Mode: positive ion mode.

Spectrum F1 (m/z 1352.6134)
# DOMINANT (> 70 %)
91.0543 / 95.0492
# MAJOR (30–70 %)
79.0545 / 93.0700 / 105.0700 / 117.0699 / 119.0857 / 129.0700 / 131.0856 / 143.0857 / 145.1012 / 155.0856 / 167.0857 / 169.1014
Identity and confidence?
Small ions: 169.1014 C13H13+, 155.0856 C12H11+, 145.1012 C11H13+, 143.0857 C11H11+, 131.0856 C10H11+, 129.0700 C10H9+, 119.0857 C9H11+, 117.0699 C9H9+, 105.0700 C8H9+, 93.0700 C7H9+, 91.0543 C7H7+, 79.0545 C6H7+. Possible markers: 91.0543 (benzyl or tropylium). Formula: undetermined. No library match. It comes off at 242 s.

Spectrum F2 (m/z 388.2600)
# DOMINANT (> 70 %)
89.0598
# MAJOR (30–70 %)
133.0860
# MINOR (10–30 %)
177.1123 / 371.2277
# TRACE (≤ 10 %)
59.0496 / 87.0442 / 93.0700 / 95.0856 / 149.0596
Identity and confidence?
Small ions: 89.0598 C4H9O2+, 87.0442 C4H7O2+. Possible markers: 89.0598 (polyethylene glycol unit). Formula: undetermined. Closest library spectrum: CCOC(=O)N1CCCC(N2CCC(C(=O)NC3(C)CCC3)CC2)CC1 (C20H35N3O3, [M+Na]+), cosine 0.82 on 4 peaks; too weak to name it. It comes off at 241 s.

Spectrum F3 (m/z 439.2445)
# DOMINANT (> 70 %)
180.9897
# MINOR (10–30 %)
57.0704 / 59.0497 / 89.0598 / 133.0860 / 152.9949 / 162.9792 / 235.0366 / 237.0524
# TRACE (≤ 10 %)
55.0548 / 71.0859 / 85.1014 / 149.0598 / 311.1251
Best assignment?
Likely formula C20H39O8P ([M+H]+, ion C20H40O8P+). This scan alone may not settle the call. Confidence 0.73. It comes off at 240 s.
Peaks: 55.0548: C4H7+; 57.0704: C4H9+; 59.0497: C3H7O+; 71.0859: C5H11+; 85.1014: C6H13+; 89.0598: C4H9O2+; 133.0860: C6H13O3+; 149.0598: C9H9O2+; 152.9949: C3H6O5P+; 162.9792: C4H4O5P+; 180.9897: C4H6O6P+; 235.0366: C8H12O6P+; 237.0524: C8H14O6P+; 311.1251: C12H24O7P+

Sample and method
Organism: Homo sapiens
Mass spectrometer: Q Exactive
Method: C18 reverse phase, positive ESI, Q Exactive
Time: day 3
Extract: ethanol-water (9:1)
Material: feces
Keywords: SEED, untargeted metabolomics, fecal
Accession: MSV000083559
